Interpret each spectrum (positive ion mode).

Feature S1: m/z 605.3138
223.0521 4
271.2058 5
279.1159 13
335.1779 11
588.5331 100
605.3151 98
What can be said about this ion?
Ion formula C33H51O6P2+; adduct and structure open. tR 7.4 min.

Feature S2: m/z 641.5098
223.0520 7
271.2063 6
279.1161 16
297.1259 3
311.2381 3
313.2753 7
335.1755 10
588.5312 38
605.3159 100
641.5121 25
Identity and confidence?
Ion formula probably C41H69O5+. A better scan would help confirm this. Much of the strong signal is not assigned to this ion. tR 7.4 min.

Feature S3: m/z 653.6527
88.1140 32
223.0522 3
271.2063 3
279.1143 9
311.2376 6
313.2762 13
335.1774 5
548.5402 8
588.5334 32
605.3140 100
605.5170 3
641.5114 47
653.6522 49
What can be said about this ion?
Likely inorganic or metal-containing ion. A better scan would help confirm this. Confidence 0.76. tR 7.4 min.

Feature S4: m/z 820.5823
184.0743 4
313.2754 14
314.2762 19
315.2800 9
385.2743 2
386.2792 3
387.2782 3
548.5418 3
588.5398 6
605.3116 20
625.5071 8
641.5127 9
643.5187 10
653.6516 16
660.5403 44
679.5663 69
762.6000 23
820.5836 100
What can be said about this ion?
Ion formula probably C47H83NO8P+. tR 7.4 min.

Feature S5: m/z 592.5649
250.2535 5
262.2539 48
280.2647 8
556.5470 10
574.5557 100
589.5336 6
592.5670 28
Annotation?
A weak lead: Cer 38:2;O2, C38H73NO3, [M+H]+. Confidence 0.59. tR 7.5 min.
Fragment ions: 250.2535 C17H32N+; 262.2539 C18H32N+; 280.2647 C18H34NO+; 556.5470 C38H70NO+; 574.5557 C38H72NO2+; 592.5670 C38H74NO3+ precursor

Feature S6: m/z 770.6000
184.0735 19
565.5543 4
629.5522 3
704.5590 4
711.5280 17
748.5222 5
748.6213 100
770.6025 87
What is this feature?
Ion formula probably C42H86NNaO7P+. Another ion of the same compound would help confirm this. tR 7.5 min.

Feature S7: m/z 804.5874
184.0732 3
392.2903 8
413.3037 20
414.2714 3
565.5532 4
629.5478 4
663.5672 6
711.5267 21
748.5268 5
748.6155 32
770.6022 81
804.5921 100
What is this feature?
Ion formula C47H83NO7P+; adduct and structure open. A better scan would help confirm this. tR 7.5 min.

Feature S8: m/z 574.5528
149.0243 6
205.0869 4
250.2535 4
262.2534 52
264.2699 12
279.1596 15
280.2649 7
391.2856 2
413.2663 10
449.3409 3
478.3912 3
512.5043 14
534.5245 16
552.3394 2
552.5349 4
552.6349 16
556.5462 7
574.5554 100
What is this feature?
A weak lead: Cer 38:2;O2, C38H73NO3, [M+H-H2O]+. Confidence 0.63. tR 7.5 min.
Fragment ions: 250.2535 C17H32N+; 262.2534 C18H32N+; 264.2699 C18H34N+; 280.2649 C18H34NO+; 534.5245 C35H68NO2+; 556.5462 C38H70NO+; 574.5554 C38H72NO2+ precursor

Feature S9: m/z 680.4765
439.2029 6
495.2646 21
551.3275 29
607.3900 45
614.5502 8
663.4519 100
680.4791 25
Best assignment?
[M+NH4]+ of C42H63O4P; best candidate, uncertain: Tris(2,4-di-tert-butylphenyl)phosphate, CC(C)(C)c1ccc(OP(=O)(Oc2ccc(C(C)(C)C)cc2C(C)(C)C)Oc2ccc(C(C)(C)C)cc2C(C)(C)C)c(C(C)(C)C)c1. Class: Organic phosphoric acids and derivatives. Confidence 0.62. tR 7.5 min.
Possible structures for C42H63O4P [M+NH4]+ (probability): Tris(2,4-di-tert-butylphenyl)phosphate, CC(C)(C)c1ccc(OP(=O)(Oc2ccc(C(C)(C)C)cc2C(C)(C)C)Oc2ccc(C(C)(C)C)cc2C(C)(C)C)c(C(C)(C)C)c1 (0.62); tris(3,5-ditert-butylphenyl) phosphate, CC(C)(C)c1cc(OP(=O)(Oc2cc(C(C)(C)C)cc(C(C)(C)C)c2)Oc2cc(C(C)(C)C)cc(C(C)(C)C)c2)cc(C(C)(C)C)c1 (0.04); something else (0.34)
Fragment ions: 439.2029 C26H32O4P+; 495.2646 C30H40O4P+; 551.3275 C34H48O4P+; 607.3900 C38H56O4P+; 663.4519 C42H64O4P+; 680.4791 C42H67NO4P+ precursor

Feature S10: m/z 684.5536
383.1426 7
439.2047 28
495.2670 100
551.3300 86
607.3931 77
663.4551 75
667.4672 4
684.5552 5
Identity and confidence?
Ion formula C43H74NO5+; adduct and structure open. A better scan would help confirm this. Much of the strong signal is not assigned to this ion. tR 7.5 min.

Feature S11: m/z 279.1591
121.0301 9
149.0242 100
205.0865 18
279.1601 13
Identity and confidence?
[M+H]+ of C16H22O4; a weak lead is Dibutyl phthalate, CCCCOC(=O)c1ccccc1C(=O)OCCCC or something close to it. Class: Benzene and substituted derivatives. Confidence 0.52. tR 7.6 min.
Possible structures for C16H22O4 [M+H]+ (probability): Octyl hydrogen phthalate, CCCCCCCCOC(=O)c1ccccc1C(=O)O (0.30); Dibutyl phthalate, CCCCOC(=O)c1ccccc1C(=O)OCCCC (0.13); Diisobutyl phthalate, CC(C)COC(=O)c1ccccc1C(=O)OCC(C)C (0.05); Butyl isobutyl phthalate, CCCCOC(=O)c1ccccc1C(=O)OCC(C)C (0.03); something else (0.49)
Fragment ions: 149.0242 C8H5O3+; 205.0865 C12H13O3+; 279.1601 C16H23O4+ precursor

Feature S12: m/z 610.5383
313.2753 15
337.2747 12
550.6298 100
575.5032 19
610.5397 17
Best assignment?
Ion formula C37H72NO5+; adduct and structure open. Much of the strong signal is not assigned to this ion. tR 7.6 min.

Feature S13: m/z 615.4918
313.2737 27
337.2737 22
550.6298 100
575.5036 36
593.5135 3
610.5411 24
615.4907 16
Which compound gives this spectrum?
Ion formula probably C37H68NaO5+. tR 7.6 min.

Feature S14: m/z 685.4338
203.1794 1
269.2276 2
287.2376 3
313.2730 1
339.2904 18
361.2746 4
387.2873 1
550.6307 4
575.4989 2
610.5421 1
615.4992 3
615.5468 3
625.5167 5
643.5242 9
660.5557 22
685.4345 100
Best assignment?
Ion formula C42H63NaO4P+; adduct and structure open. A better scan would help confirm this. tR 7.6 min.

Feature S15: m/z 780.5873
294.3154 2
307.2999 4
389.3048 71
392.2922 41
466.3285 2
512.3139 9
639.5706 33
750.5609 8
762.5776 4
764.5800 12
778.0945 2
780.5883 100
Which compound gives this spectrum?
A weak lead: PE O-40:5, C45H82NO7P, [M+H]+. Confidence 0.52. tR 7.6 min.
Fragment ions: 307.2999 C21H39O+; 389.3048 C25H41O3+; 392.2922 C20H43NO4P+; 512.3139 C27H47NO6P+; 639.5706 C43H75O3+; 750.5609 C44H79O7P+•; 762.5776 C45H81NO6P+; 780.5883 C45H83NO7P+ precursor

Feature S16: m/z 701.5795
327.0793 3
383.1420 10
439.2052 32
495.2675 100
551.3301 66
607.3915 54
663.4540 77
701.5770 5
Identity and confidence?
Ion formula C43H77N2O5+; adduct and structure open. Another ion of the same compound would help confirm this. Much of the strong signal is not assigned to this ion. tR 7.6 min.

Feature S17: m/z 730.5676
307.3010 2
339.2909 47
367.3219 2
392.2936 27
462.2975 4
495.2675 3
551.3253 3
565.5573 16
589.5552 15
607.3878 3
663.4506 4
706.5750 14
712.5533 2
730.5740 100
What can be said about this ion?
A weak lead: PE O-36:2, C41H80NO7P, [M+H]+. Confidence 0.52. tR 7.6 min.
Fragment ions: 307.3010 C21H39O+; 339.2909 C21H39O3+; 367.3219 C23H43O3+; 392.2936 C20H43NO4P+; 462.2975 C23H45NO6P+; 565.5573 C37H73O3+; 589.5552 C39H73O3+; 730.5740 C41H81NO7P+ precursor

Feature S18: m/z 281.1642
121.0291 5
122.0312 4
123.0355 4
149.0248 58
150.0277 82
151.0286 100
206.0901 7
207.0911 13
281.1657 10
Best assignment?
Ion formula probably C16H23O4+. What was isolated is the M+2 isotope of that ion. tR 7.7 min.

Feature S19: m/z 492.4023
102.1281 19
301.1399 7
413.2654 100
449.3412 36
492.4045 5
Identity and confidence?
Ion formula probably C30H54NO4+. A better scan would help confirm this. Much of the strong signal is not assigned to this ion. tR 7.7 min.

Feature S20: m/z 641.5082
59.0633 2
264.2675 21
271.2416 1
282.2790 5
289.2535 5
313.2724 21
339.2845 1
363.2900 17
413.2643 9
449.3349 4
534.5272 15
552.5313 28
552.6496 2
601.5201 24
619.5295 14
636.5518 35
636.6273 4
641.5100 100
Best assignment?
Ion formula probably C39H70NaO5+. tR 7.7 min.

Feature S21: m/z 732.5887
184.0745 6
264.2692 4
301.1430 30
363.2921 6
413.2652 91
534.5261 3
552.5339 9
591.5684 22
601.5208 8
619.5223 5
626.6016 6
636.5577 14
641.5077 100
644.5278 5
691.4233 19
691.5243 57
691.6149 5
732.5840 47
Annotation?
Ion formula probably C41H83NO7P+. tR 7.8 min.

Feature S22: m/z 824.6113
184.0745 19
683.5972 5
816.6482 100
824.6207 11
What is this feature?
Ion formula probably C47H87NO8P+. Much of the strong signal is not assigned to this ion. tR 7.8 min.

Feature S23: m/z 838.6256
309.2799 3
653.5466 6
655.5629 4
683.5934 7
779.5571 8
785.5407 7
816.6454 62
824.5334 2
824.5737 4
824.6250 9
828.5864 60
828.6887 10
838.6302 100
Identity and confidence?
Ion formula probably C46H90NNaO8P+. Much of the strong signal is not assigned to this ion. tR 7.8 min.

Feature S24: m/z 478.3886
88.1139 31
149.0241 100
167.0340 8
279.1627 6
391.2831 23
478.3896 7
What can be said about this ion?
Ion formula probably C29H52NO4+. This spectrum alone may not be enough to confirm it. Confidence 0.60. tR 7.8 min.
Fragment ions: 149.0241 C8H5O3+; 167.0340 C8H7O4+; 391.2831 C24H39O4+; 478.3896 C29H52NO4+ precursor

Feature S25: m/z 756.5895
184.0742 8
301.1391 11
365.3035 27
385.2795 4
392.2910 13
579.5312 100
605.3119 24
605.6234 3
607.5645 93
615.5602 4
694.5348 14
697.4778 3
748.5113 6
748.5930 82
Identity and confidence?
Ion formula probably C43H83NO7P+. A better scan would help confirm this. Confidence 0.73. tR 7.8 min.
Fragment ions: 184.0742 C5H15NO4P+; 392.2910 C24H40O4+•; 607.5645 C39H75O4+; 694.5348 C41H75O6P+•

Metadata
Organism or sample type: Mus musculus
Sample: time: 1 year old; sex: female; material: retinal tissue; method: QTOF positive mode; genotype: ABCA1/ABCG1 double knockout, macrophage specific (LysM Cre)
Study: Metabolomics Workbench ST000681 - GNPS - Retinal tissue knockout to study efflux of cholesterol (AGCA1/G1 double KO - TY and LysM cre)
